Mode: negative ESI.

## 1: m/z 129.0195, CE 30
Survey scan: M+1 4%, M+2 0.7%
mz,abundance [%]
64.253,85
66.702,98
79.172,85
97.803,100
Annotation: The ion is C5H5O4-. Another ion of the same compound would help confirm this. Much of the strong signal is not assigned to this ion. Observed at 77 s.

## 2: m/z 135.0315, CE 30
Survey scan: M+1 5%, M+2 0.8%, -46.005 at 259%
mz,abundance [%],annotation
50.636,2,
60.109,3,
86.207,3,
92.026,62,C4H2N3- loss of HNCO
97.768,3,
135.031,100,precursor
Annotation: The ion is C5H3N4O-. A better scan would help confirm this. Confidence 0.98. Observed at 77 s.

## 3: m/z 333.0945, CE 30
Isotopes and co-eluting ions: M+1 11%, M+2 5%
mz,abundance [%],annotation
87.057,2,
88.988,2,
89.025,100,C3H5O3-
110.025,6,C5H4NO2-
200.057,3,
243.063,17,C9H11N2O6- loss of C3H6O3
259.106,4,
289.115,2,
314.933,2,
333.097,2,precursor
Annotation: Ion formula probably C12H17N2O9-. Confidence 0.60. Observed at 78 s.

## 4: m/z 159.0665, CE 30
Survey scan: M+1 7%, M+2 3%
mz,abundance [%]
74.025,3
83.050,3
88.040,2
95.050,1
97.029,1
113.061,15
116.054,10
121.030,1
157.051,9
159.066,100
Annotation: The ion is C7H11O4-. Observed at 78 s.

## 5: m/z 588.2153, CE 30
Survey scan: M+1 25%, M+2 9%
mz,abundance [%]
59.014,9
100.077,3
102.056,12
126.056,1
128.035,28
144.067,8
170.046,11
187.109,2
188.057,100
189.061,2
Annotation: Tentative formulas, best first: C35H30N3O6- 0.38. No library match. Observed at 79 s.

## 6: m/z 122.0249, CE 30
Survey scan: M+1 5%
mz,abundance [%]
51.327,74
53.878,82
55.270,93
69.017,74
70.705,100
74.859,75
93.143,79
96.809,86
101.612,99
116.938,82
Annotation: Ion formula probably C6H4NO2-. A better scan would help confirm this. Much of the strong signal is not assigned to this ion. Observed at 80 s.

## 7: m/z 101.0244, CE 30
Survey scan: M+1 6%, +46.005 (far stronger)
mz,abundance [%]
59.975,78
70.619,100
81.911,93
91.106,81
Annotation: Ion formula probably C4H5O3-. Possibly formed in the source. Much of the strong signal is not assigned to this ion. Observed at 80 s.

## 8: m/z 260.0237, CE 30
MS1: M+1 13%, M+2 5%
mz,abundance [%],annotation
79.957,10,
119.050,20,C8H7O- loss of CH3NO5S
128.035,34,C5H6NO3- loss of C4H4O3S
163.040,7,C9H7O3- loss of H3NO3S
180.067,46,C9H10NO3- (*Oc1ccc(CC(N)C(=O)O)cc1)
181.051,6,C9H9O4- loss of HNO2S
199.007,30,C8H7O4S- loss of CH3NO2
200.057,9,C8H10NO5- loss of COS
215.002,10,C8H7O5S- loss of CH3NO
260.023,100,precursor
Annotation: [M-H]- of C9H11NO6S, probably tyrosine O-sulfate, NC(Cc1ccc(OS(=O)(=O)O)cc1)C(=O)O. Confidence 0.74. Observed at 81 s.
Ranked candidates for C9H11NO6S [M-H]-: tyrosine O-sulfate, NC(Cc1ccc(OS(=O)(=O)O)cc1)C(=O)O: 0.74 | other: 0.26

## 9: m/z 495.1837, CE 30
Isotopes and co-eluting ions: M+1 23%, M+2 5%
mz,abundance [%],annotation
59.014,37,C2H3O2-
89.024,54,C3H5O3-
100.040,24,C4H6NO2-
101.024,37,C4H5O3-
119.035,100,C4H7O4-
142.051,12,C6H8NO3-
154.051,8,C7H8NO3-
202.073,6,C8H12NO5-
220.083,51,C8H14NO6-
345.130,11,C14H21N2O8- loss of C5H10O5
Annotation: [M-H]- of C19H32N2O13; best candidate, uncertain: (NAG)(NAM)-None, CC(=O)NC1C(OC2C(CO)OC(O)C(NC(C)=O)C2OC(C)C(=O)O)OC(CO)C(O)C1O. Confidence 0.55. Observed at 81 s.
Ranked candidates for C19H32N2O13 [M-H]-: (NAG)(NAM)-None, CC(=O)NC1C(OC2C(CO)OC(O)C(NC(C)=O)C2OC(C)C(=O)O)OC(CO)C(O)C1O: 0.55 | CC(=O)NC(C=O)C(OC(C)C(=O)O)C(OC1OC(CO)C(O)C(O)C1NC(C)=O)C(O)CO: 0.06 | CC(=O)NC1C(OC2C(O)C(CO)OC(OC(C=O)CO)C2NC(C)=O)OC(CO)C(O)C1O: 0.04 | CCOC(=O)CC(=O)NC1C(O)OC(CO)C(OC2OC(CO)C(O)C(O)C2NC(C)=O)C1O: 0.03 | CC(=O)NC1C(O)OC(CO)C(O)C1OC(C)(C(=O)O)C1OC(CO)C(O)C(O)C1NC(C)=O: 0.03 | other: 0.29

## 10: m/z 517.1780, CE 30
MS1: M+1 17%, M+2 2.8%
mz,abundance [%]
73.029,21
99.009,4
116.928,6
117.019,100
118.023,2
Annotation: Tentative formulas, best first: C19H33O16- 0.83; C32H25N2O5- 0.13. If C19H33O16-: fragments: 117.019 C4H5O4-, 73.029 C3H5O2-. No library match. Observed at 82 s.

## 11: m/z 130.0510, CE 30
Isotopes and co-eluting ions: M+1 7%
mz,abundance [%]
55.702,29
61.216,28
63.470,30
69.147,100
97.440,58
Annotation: The ion is C5H8NO3-. A better scan would help confirm this. Much of the strong signal is not assigned to this ion. Observed at 83 s.

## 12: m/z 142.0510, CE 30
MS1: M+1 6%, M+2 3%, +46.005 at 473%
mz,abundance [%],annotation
56.649,10,
82.202,10,
98.061,12,C5H8NO- loss of CO2
100.040,100,C4H6NO2- loss of C2H2O
114.035,10,
118.333,9,
Annotation: Ion C6H8NO3-, likely [M-H]- of C6H9NO3; structure open. Confidence 0.90. Observed at 84 s.
Ranked candidates for C6H9NO3 [M-H]-: 1-acetylazetidine-2-carboxylic acid, CC(=O)N1CCC1C(=O)O: 0.37 | 1-acetylazetidine-3-carboxylic acid, CC(=O)N1CC(C(=O)O)C1: 0.04 | other: 0.59

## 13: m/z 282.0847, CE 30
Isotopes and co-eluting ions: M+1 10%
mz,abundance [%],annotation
61.989,3,
68.056,4,
107.036,1,
126.031,1,
133.016,9,
150.042,100,C5H4N5O- loss of C5H8O4
151.046,2,
282.085,40,precursor
Annotation: [M-H]- of C10H13N5O5; probably Guanosine, Nc1nc2c(ncn2C2OC(CO)C(O)C2O)c(=O)[nH]1 or a near isomer. Confidence 0.79. Observed at 84 s.
Ranked candidates for C10H13N5O5 [M-H]-: Guanosine, Nc1nc2c(ncn2C2OC(CO)C(O)C2O)c(=O)[nH]1: 0.29 | Nc1nc2c(ncn2C2(O)COC(CO)C2O)c(=O)[nH]1: 0.05 | other: 0.66

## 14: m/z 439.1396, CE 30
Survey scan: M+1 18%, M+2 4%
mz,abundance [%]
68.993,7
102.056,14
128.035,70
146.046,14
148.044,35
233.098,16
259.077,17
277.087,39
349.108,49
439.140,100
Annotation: Precursor loses C6H10O5 to 277.087, C6H12O6 to 259.077. No confident formula. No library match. Observed at 84 s.

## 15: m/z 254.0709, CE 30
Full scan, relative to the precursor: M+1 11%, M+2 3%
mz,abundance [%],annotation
79.957,1,
95.025,4,
106.981,3,C2H3O3S- loss of C6H13NO3
117.019,2,C4H5O4- loss of C4H11NO2S
124.007,26,C2H6NO3S- loss of C6H10O3
152.002,10,C3H6NO4S- loss of C5H10O2
166.099,1,
179.997,1,
210.088,6,
254.071,100,precursor
Annotation: [M-H]- of C8H17NO6S; best candidate, uncertain: CC(C)(CO)C(O)C(=O)NCCS(=O)(=O)O. Confidence 0.58. Observed at 85 s.
Ranked candidates for C8H17NO6S [M-H]-: CC(C)(CO)C(O)C(=O)NCCS(=O)(=O)O: 0.58 | other: 0.42

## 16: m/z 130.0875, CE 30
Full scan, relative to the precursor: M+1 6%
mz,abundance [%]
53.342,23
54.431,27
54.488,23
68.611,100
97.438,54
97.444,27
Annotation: Ion formula probably C6H12NO2-. A better scan would help confirm this. Much of the strong signal is not assigned to this ion. Observed at 85 s.

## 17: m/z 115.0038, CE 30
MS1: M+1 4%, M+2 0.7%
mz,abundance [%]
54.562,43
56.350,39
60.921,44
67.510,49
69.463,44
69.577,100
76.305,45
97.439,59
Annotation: The ion is C4H3O4-. Another ion of the same compound would help confirm this. Much of the strong signal is not assigned to this ion. Observed at 86 s.

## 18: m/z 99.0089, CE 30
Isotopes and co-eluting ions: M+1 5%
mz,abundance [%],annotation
55.019,32,C3H3O- loss of CO2
71.014,18,C3H3O2- loss of CO
72.993,7,C2HO3- loss of C2H2
99.009,100,precursor
Annotation: Ion C4H3O3-, likely [M-H]- of C4H4O3; structure open. Confidence 0.89. Observed at 86 s.
Ranked candidates for C4H4O3 [M-H]-: Succinic anhydride, O=C1CCC(=O)O1: 0.21 | 2-hydroxybut-3-ynoic acid, C#CC(O)C(=O)O: 0.12 | other: 0.67

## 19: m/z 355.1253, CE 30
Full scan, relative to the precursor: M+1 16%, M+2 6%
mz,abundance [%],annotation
61.988,16,
81.035,10,C5H5O-
83.050,16,C5H7O-
85.030,23,C4H5O2-
89.025,43,C3H5O3-
99.009,12,C4H3O3-
99.045,12,C5H7O2-
109.030,15,C6H5O2-
127.040,71,C6H7O3-
145.051,100,C6H9O4-
Annotation: Ion formula probably C13H23O11-. Confidence 0.58. Observed at 86 s.

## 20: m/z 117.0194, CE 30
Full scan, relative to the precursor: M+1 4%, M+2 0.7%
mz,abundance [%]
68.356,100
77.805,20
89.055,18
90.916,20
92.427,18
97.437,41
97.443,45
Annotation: The ion is C4H5O4-. A better scan would help confirm this. Much of the strong signal is not assigned to this ion. Observed at 87 s.

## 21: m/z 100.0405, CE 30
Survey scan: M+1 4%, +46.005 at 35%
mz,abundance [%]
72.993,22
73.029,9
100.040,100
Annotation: The ion is C4H6NO2-. A better scan would help confirm this. Observed at 88 s.

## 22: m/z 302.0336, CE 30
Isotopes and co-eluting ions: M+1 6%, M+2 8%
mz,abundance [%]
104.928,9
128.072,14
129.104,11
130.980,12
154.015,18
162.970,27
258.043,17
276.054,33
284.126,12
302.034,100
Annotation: Precursor loses CO2 to 258.043. No confident formula. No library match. Observed at 89 s.

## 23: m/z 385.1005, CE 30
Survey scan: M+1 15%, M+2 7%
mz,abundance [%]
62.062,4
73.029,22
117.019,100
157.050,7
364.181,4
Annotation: Tentative formulas, best first: C14H25O8S2- 0.25; C13H21O13- 0.12. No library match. Observed at 89 s.

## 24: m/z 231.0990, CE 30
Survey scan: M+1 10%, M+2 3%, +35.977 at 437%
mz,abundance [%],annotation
74.025,28,C2H4NO2- loss of C7H11NO3
101.072,20,C4H9N2O- loss of C5H6O4
116.072,100,C5H10NO2- loss of C4H5NO3
130.087,13,C6H12NO2- loss of C3H3NO3
143.119,16,C7H15N2O- loss of C2O4
169.098,24,C8H13N2O2- loss of CH2O3
187.073,28,C7H11N2O4- loss of C2H4O
187.109,82,C8H15N2O3- loss of CO2
196.062,13,C9H10NO4- loss of H2O + NH3
213.088,39,C9H13N2O4- loss of H2O
Annotation: [M-H]- of C9H16N2O5; probably Aspartyl-Valine, CC(C)C(NC(=O)C(N)CC(=O)O)C(=O)O or a near isomer. Confidence 0.71. Observed at 90 s.
Ranked candidates for C9H16N2O5 [M-H]-: Aspartyl-Valine, CC(C)C(NC(=O)C(N)CC(=O)O)C(=O)O: 0.71 | other: 0.29

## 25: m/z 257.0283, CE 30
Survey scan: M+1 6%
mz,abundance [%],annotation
73.030,17,C3H5O2- loss of C5H5NaO6
99.009,3,
110.061,4,
117.019,100,C4H5O4- loss of C4H5NaO4
118.022,2,
125.036,3,
128.035,3,
157.000,11,C2H5O8- loss of C6H5Na
167.046,48,
197.057,3,
Annotation: Ion C8H10NaO8-, likely [M+Na-2H]- of C8H12O8; structure open. Another ion of the same compound would help confirm this. Confidence 0.83. Observed at 90 s.

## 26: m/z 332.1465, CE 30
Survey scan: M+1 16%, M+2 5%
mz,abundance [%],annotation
74.025,24,C2H4NO2-
113.036,13,C4H5N2O2-
152.072,20,C8H10NO2- loss of C5H12N2O5
165.104,12,C9H13N2O- loss of C4H9NO6
191.084,13,C10H11N2O2- loss of C3H11NO5
209.094,12,C10H13N2O3- loss of C3H9NO4
253.083,64,C11H13N2O5- loss of C2H9NO2
270.110,20,C11H16N3O5- loss of C2H6O2
314.136,41,C13H20N3O6- loss of H2O
332.147,100,precursor
Annotation: Tentatively Asp-Val-Thr, CC(C)C(NC(=O)C(N)CC(=O)O)C(=O)NC(C(=O)O)C(C)O or a related isomer (C13H23N3O7, [M-H]-). Likely class: Polypeptides. Confidence 0.64. Observed at 91 s.
Ranked candidates for C13H23N3O7 [M-H]-: Asp-Val-Thr, CC(C)C(NC(=O)C(N)CC(=O)O)C(=O)NC(C(=O)O)C(C)O: 0.64 | CCCC(NC(=O)C(N)CC(=O)O)C(=O)NC(C(=O)O)C(C)O (in silico): 0.03 | other: 0.33

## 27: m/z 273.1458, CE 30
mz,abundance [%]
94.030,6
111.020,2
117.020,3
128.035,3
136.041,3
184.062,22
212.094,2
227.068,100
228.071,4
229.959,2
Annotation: Ion formula probably C12H21N2O5-. A better scan would help confirm this. Much of the strong signal is not assigned to this ion. The spectrum may be mixed. Observed at 91 s.

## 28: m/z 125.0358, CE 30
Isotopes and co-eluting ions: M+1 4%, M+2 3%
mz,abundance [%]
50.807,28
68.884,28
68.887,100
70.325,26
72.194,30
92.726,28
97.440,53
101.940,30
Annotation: The ion is C5H5N2O2-. Much of the strong signal is not assigned to this ion. Observed at 92 s.

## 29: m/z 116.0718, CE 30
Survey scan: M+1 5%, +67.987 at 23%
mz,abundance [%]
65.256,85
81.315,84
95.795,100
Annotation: The ion is C5H10NO2-. A better scan would help confirm this. Much of the strong signal is not assigned to this ion. Observed at 93 s.

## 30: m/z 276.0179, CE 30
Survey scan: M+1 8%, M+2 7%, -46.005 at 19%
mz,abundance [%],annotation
102.949,11,
103.920,4,
109.040,4,
130.087,7,
186.022,100,C7H8NO3S- loss of C2H2O4
187.025,5,
204.033,25,C7H10NO4S- loss of C2O3
230.013,16,C8H8NO5S- loss of CH2O2
232.028,16,C8H10NO5S- loss of CO2
248.023,91,C8H10NO6S- loss of CO
Annotation: Ion formula probably C9H10NO7S-. Confidence 0.67. Observed at 93 s.

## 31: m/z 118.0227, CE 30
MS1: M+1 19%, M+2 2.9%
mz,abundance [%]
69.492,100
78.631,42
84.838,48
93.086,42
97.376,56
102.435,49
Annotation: Ion formula probably C4H5O4-. The selected precursor is its M+1 isotope peak. Observed at 93 s.

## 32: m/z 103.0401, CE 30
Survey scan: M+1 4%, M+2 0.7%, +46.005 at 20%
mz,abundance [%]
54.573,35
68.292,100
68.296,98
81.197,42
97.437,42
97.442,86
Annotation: Ion formula probably C4H7O3-. A better scan would help confirm this. Much of the strong signal is not assigned to this ion. Observed at 95 s.

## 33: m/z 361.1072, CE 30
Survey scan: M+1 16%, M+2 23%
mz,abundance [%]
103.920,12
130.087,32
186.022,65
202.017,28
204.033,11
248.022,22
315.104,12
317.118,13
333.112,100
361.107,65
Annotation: Precursor loses CO to 333.112, CO2 to 317.118. Tentative formulas, best first: C14H21N2O7S- 0.25; C16H18N4O4P- 0.12. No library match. Observed at 95 s.

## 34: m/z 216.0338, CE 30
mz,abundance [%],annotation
58.030,7,C2H4NO- loss of C6H6O3S
79.957,15,
86.025,20,C3H4NO2- loss of C5H6O2S
128.071,7,C6H10NO2- loss of C2O2S
136.077,70,C8H10NO- loss of SO3
156.067,10,C7H10NO3- loss of COS
171.041,7,
172.062,21,C7H10NO4- loss of CS
174.076,7,
216.033,100,precursor
Annotation: Ion formula probably C8H10NO4S-. Confidence 0.57. The spectrum may be mixed. Observed at 96 s.
Ranked candidates for C8H11NO4S [M-H]-: Tyramine O-sulfate, NCCc1ccc(OS(=O)(=O)O)cc1: 0.09 | (5-ethyl-2-hydroxyphenyl)sulfamic acid, CCc1ccc(O)c(NS(=O)(=O)O)c1: 0.04 | (2-amino-3,6-dimethylphenyl) hydrogen sulfate, Cc1ccc(C)c(OS(=O)(=O)O)c1N: 0.04 | other: 0.83

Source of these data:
Instrument: Thermo Scientific Q Exactive Plus
